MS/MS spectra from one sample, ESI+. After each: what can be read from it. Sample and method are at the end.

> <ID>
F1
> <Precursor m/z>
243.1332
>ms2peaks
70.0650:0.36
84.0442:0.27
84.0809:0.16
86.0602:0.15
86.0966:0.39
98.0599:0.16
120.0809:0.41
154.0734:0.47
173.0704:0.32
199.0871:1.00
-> Fragments with one fitting formula: 120.0809 C8H10N+, 98.0599 C5H8NO+, 86.0966 C5H12N+, 86.0602 C4H8NO+, 84.0809 C5H10N+, 84.0442 C4H6NO+, 70.0650 C4H8N+. Often a marker: 120.0809 (phenylalanine immonium), 86.0966 (leucine or isoleucine immonium), 84.0809 (lysine or pipecolate immonium); isomers are possible. RT = 179 s

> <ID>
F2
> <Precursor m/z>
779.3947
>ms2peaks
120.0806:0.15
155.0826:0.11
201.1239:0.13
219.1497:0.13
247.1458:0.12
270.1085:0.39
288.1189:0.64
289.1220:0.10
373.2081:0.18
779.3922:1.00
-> Fragments with one fitting formula: 120.0806 C8H10N+. Often a marker: 120.0806 (phenylalanine immonium); isomers are possible. RT = 371 s

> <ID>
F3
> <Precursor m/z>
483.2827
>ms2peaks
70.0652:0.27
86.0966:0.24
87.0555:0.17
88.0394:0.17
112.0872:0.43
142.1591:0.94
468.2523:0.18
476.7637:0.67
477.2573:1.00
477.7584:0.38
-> Fragments with one fitting formula: 142.1591 C9H20N+, 88.0394 C3H6NO2+, 87.0555 C3H7N2O+, 86.0966 C5H12N+, 70.0652 C4H8N+. Often a marker: 86.0966 (leucine or isoleucine immonium), 70.0652 (proline immonium); isomers are possible. RT = 415 s

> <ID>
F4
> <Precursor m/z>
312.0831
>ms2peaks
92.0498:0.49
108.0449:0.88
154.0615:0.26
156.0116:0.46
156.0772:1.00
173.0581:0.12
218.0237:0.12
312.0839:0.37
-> Candidate ion formulas, none certain: C12H14N3O7+ (77% of fragment height); C13H18N3O2S2+ (92% of fragment height). If right, neutral C12H13N3O7, [M+H]+. Under C12H14N3O7+: fragment formulas: 156.0772 C6H10N3O2+, 154.0615 C6H8N3O2+, 108.0449 C6H6NO+, 92.0498 C6H6N+. RT = 415 s

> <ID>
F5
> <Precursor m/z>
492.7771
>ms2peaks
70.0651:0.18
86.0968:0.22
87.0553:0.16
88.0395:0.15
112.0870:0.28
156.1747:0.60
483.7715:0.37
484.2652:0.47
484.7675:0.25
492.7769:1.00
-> Fragments with one fitting formula: 156.1747 C10H22N+, 112.0870 C5H10N3+, 88.0395 C3H6NO2+, 87.0553 C3H7N2O+, 86.0968 C5H12N+, 70.0651 C4H8N+. Often a marker: 86.0968 (leucine or isoleucine immonium), 70.0651 (proline immonium); isomers are possible. RT = 417 s

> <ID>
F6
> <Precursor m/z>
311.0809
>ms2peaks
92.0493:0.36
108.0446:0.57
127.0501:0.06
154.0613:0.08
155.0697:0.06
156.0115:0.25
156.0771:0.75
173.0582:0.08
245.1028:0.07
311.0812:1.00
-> Likely Sulfadimethoxine, COc1cc(NS(=O)(=O)c2ccc(N)cc2)nc(OC)n1 (C12H14N4O4S, [M+H]+). Likely class: Benzene and substituted derivatives. RT = 419 s.
Fragment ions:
- m/z 92.0493 C6H6N+
- m/z 108.0446 C6H6NO+
- m/z 127.0501 C5H7N2O2+
- m/z 154.0613 C6H8N3O2+
- m/z 155.0697 C8H11O3+
- m/z 156.0115 C6H6NO2S+
- m/z 156.0771 C6H10N3O2+
- m/z 173.0582 C9H7N3O+•
- m/z 245.1028 C12H13N4O2+
- m/z 311.0812 C12H15N4O4S+ precursor
Structure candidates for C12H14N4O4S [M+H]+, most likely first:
- Sulfadimethoxine, COc1cc(NS(=O)(=O)c2ccc(N)cc2)nc(OC)n1, p=0.79
- sulphamoprine, COc1cc(OC)nc(NS(=O)(=O)c2ccc(N)cc2)n1, p=0.09
- Sulfadoxine, COc1ncnc(NS(=O)(=O)c2ccc(N)cc2)c1OC, p=0.05
- other, p=0.07

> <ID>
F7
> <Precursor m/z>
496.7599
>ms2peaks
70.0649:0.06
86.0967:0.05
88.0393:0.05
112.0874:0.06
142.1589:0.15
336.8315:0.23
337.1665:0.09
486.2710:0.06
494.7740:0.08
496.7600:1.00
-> Fragments with one fitting formula: 142.1589 C9H20N+, 88.0393 C3H6NO2+, 86.0967 C5H12N+, 70.0649 C4H8N+. Often a marker: 86.0967 (leucine or isoleucine immonium), 70.0649 (proline immonium); isomers are possible. RT = 424 s

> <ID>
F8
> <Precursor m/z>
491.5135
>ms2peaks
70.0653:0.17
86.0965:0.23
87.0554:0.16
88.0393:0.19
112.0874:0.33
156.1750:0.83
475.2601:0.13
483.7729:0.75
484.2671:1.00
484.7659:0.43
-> Fragments with one fitting formula: 156.1750 C10H22N+, 88.0393 C3H6NO2+, 87.0554 C3H7N2O+, 86.0965 C5H12N+, 70.0653 C4H8N+. Often a marker: 86.0965 (leucine or isoleucine immonium), 70.0653 (proline immonium); isomers are possible. RT = 436 s

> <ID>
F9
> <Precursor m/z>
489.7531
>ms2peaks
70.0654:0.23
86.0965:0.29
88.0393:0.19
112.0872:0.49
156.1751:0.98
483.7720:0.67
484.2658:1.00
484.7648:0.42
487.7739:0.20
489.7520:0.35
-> Fragments with one fitting formula: 156.1751 C10H22N+, 88.0393 C3H6NO2+, 86.0965 C5H12N+, 70.0654 C4H8N+. Often a marker: 86.0965 (leucine or isoleucine immonium), 70.0654 (proline immonium); isomers are possible. RT = 438 s

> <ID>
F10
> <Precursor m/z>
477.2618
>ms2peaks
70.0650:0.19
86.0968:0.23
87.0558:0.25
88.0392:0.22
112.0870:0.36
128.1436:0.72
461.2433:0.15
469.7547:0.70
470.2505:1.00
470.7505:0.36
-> Fragments with one fitting formula: 128.1436 C8H18N+, 112.0870 C5H10N3+, 88.0392 C3H6NO2+, 87.0558 C3H7N2O+, 86.0968 C5H12N+, 70.0650 C4H8N+. Often a marker: 86.0968 (leucine or isoleucine immonium), 70.0650 (proline immonium); isomers are possible. RT = 443 s

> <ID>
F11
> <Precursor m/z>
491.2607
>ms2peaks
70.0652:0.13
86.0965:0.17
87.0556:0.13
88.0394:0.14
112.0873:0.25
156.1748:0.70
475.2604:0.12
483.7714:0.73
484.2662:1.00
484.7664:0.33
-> Fragments with one fitting formula: 156.1748 C10H22N+, 88.0394 C3H6NO2+, 87.0556 C3H7N2O+, 86.0965 C5H12N+, 70.0652 C4H8N+. Often a marker: 86.0965 (leucine or isoleucine immonium); isomers are possible. RT = 447 s

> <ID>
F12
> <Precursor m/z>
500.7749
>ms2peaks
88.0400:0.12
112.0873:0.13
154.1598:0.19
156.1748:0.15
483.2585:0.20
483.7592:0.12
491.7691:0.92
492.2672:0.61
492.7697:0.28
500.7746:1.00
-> Fragments with one fitting formula: 156.1748 C10H22N+. RT = 448 s

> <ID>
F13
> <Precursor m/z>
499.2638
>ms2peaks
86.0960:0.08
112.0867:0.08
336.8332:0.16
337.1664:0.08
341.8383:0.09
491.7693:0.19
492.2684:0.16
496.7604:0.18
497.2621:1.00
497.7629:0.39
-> Fragments with one fitting formula: 112.0867 C5H10N3+, 86.0960 C5H12N+. RT = 452 s

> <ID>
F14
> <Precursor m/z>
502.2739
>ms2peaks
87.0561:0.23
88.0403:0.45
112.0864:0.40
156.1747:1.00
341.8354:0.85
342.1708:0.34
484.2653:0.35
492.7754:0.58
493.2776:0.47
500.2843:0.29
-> Fragments with one fitting formula: 156.1747 C10H22N+, 112.0864 C5H10N3+. RT = 482 s

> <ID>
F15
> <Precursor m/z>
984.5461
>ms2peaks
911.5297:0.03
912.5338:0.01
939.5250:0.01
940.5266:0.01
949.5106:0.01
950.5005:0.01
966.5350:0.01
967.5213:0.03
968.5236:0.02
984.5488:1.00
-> Precursor loses NH3 to 967.5213, H2O to 966.5350, H2O + NH3 to 949.5106, CH3NO to 939.5250. RT = 512 s

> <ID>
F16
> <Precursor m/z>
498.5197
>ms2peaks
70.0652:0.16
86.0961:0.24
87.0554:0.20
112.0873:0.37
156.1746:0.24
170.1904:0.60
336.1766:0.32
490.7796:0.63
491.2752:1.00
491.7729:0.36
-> Fragments with one fitting formula: 170.1904 C11H24N+, 156.1746 C10H22N+, 87.0554 C3H7N2O+, 86.0961 C5H12N+, 70.0652 C4H8N+. Often a marker: 86.0961 (leucine or isoleucine immonium), 70.0652 (proline immonium); isomers are possible. RT = 515 s

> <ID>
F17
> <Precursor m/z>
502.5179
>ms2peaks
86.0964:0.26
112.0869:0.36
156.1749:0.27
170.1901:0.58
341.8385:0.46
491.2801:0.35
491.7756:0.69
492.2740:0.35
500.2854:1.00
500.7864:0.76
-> Fragments with one fitting formula: 170.1901 C11H24N+, 156.1749 C10H22N+, 112.0869 C5H10N3+, 86.0964 C5H12N+. Often a marker: 86.0964 (leucine or isoleucine immonium); isomers are possible. RT = 529 s

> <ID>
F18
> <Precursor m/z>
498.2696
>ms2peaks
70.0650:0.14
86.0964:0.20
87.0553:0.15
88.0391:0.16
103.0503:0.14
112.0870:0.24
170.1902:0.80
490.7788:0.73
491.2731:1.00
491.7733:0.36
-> Fragments with one fitting formula: 170.1902 C11H24N+, 112.0870 C5H10N3+, 103.0503 C3H7N2O2+, 88.0391 C3H6NO2+, 87.0553 C3H7N2O+, 86.0964 C5H12N+, 70.0650 C4H8N+. Often a marker: 86.0964 (leucine or isoleucine immonium); isomers are possible. RT = 532 s

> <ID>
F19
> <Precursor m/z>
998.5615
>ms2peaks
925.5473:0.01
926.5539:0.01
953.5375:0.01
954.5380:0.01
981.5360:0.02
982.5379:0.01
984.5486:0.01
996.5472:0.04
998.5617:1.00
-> Precursor loses NH3 to 981.5360, CH3NO to 953.5375. RT = 536 s

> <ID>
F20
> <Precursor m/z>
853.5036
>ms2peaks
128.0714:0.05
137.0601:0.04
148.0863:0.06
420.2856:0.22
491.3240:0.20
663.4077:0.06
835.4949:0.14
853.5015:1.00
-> Precursor loses H2O to 835.4949. Fragments with one fitting formula: 148.0863 C8H10N3+, 137.0601 C8H9O2+. RT = 536 s

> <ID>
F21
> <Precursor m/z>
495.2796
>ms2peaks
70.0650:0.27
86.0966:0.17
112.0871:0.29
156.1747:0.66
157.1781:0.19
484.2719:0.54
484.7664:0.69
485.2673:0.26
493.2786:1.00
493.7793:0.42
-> Fragments with one fitting formula: 156.1747 C10H22N+, 112.0871 C5H10N3+, 86.0966 C5H12N+, 70.0650 C4H8N+. Often a marker: 86.0966 (leucine or isoleucine immonium), 70.0650 (proline immonium); isomers are possible. RT = 540 s

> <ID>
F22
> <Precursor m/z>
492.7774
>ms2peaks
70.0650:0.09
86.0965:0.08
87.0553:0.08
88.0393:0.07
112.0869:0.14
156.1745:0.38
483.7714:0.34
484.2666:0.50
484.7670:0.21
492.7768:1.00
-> Fragments with one fitting formula: 156.1745 C10H22N+, 112.0869 C5H10N3+, 88.0393 C3H6NO2+, 87.0553 C3H7N2O+, 86.0965 C5H12N+, 70.0650 C4H8N+. Often a marker: 86.0965 (leucine or isoleucine immonium), 70.0650 (proline immonium); isomers are possible. RT = 564 s

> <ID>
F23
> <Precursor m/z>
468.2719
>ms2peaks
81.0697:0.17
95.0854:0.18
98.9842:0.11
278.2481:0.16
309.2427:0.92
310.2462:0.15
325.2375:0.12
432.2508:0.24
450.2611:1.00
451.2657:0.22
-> A weak lead: LPE 16:1;O, C21H42NO8P, [M+H]+. RT = 576 s.
Fragment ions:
- m/z 81.0697 C6H9+
- m/z 95.0854 C7H11+
- m/z 98.9842 H4O4P+
- m/z 278.2481 C18H32NO+
- m/z 309.2427 C19H33O3+
- m/z 325.2375 C19H33O4+
- m/z 432.2508 C21H39NO6P+
- m/z 450.2611 C21H41NO7P+

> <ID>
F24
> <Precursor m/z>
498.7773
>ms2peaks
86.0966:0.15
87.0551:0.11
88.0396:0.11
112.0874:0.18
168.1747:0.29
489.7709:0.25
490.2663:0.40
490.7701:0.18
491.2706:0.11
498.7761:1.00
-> Fragments with one fitting formula: 168.1747 C11H22N+, 88.0396 C3H6NO2+, 87.0551 C3H7N2O+, 86.0966 C5H12N+. Often a marker: 86.0966 (leucine or isoleucine immonium); isomers are possible. RT = 576 s

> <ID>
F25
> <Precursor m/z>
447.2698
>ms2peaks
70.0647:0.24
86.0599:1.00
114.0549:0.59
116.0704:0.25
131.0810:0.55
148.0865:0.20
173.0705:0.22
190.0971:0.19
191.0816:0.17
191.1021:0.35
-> Fragments with one fitting formula: 148.0865 C8H10N3+, 131.0810 C5H11N2O2+, 116.0704 C5H10NO2+, 114.0549 C5H8NO2+, 86.0599 C4H8NO+, 70.0647 C4H8N+. Often a marker: 70.0647 (proline immonium); isomers are possible. RT = 580 s

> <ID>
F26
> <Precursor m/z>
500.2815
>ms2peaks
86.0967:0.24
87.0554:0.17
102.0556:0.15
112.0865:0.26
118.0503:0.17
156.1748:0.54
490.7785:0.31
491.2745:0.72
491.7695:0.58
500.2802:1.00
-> Fragments with one fitting formula: 156.1748 C10H22N+, 118.0503 C4H8NO3+, 112.0865 C5H10N3+, 102.0556 C4H8NO2+, 87.0554 C3H7N2O+, 86.0967 C5H12N+. Often a marker: 86.0967 (leucine or isoleucine immonium); isomers are possible. RT = 582 s

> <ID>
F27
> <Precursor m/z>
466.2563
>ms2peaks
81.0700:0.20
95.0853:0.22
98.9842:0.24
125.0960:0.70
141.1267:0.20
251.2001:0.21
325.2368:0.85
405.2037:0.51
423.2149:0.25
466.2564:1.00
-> Likely the lipid PE 16:1 (C21H40NO8P, [M+H]+). RT = 588 s.
Fragment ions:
- m/z 81.0700 C6H9+
- m/z 95.0853 C7H11+
- m/z 98.9842 H4O4P+
- m/z 125.0960 C8H13O+
- m/z 141.1267 C9H17O+
- m/z 251.2001 C16H27O2+
- m/z 325.2368 C19H33O4+
- m/z 405.2037 C19H34O7P+
- m/z 423.2149 C19H36O8P+
- m/z 466.2564 C21H41NO8P+ precursor

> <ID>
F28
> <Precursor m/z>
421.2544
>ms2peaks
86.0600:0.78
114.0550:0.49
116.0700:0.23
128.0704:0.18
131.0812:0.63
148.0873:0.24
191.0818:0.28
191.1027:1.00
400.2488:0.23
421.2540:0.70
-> Fragments with one fitting formula: 131.0812 C5H11N2O2+, 128.0704 C6H10NO2+, 116.0700 C5H10NO2+, 114.0550 C5H8NO2+, 86.0600 C4H8NO+. Candidate ion formulas, none certain: C19H37N2O8+ (68% of fragment height). RT = 603 s

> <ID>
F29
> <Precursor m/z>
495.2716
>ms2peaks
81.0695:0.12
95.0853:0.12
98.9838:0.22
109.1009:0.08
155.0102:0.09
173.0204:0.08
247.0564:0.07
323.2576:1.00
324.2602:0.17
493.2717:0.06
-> A weak lead: LPG 17:2, C23H43O9P, [M+H]+. RT = 604 s.
Fragment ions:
- m/z 81.0695 C6H9+
- m/z 95.0853 C7H11+
- m/z 98.9838 H4O4P+
- m/z 109.1009 C8H13+
- m/z 155.0102 C3H8O5P+
- m/z 173.0204 C3H10O6P+
- m/z 323.2576 C20H35O3+

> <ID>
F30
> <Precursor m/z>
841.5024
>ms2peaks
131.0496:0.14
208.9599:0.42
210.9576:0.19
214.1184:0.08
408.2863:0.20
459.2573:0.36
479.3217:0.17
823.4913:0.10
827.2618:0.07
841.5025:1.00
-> Precursor loses H2O to 823.4913. RT = 606 s

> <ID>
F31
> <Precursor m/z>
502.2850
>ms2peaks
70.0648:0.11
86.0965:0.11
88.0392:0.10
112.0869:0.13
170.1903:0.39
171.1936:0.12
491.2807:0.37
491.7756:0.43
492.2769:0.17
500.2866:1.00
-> Fragments with one fitting formula: 170.1903 C11H24N+, 112.0869 C5H10N3+, 88.0392 C3H6NO2+, 86.0965 C5H12N+, 70.0648 C4H8N+. RT = 609 s

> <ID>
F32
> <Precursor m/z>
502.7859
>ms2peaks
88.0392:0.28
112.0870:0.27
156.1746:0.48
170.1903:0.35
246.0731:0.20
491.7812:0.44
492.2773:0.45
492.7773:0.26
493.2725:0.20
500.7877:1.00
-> Fragments with one fitting formula: 170.1903 C11H24N+, 156.1746 C10H22N+, 112.0870 C5H10N3+, 88.0392 C3H6NO2+. RT = 612 s

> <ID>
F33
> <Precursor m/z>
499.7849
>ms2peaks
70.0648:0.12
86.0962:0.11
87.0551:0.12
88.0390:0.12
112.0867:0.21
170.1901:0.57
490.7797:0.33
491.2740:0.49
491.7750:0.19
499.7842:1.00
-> Fragments with one fitting formula: 170.1901 C11H24N+, 112.0867 C5H10N3+, 88.0390 C3H6NO2+, 87.0551 C3H7N2O+, 86.0962 C5H12N+, 70.0648 C4H8N+. Often a marker: 86.0962 (leucine or isoleucine immonium), 70.0648 (proline immonium); isomers are possible. RT = 615 s

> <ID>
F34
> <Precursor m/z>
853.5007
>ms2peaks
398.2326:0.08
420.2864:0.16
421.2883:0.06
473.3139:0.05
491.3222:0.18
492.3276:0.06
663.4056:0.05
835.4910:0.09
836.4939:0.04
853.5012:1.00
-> Precursor loses H2O to 835.4910. RT = 618 s

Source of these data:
Sample origin: Pseudoalteromonas
Instrument: impact II
Material: bacterial culture from coral isolate
Extract: dried (lyophilized) material
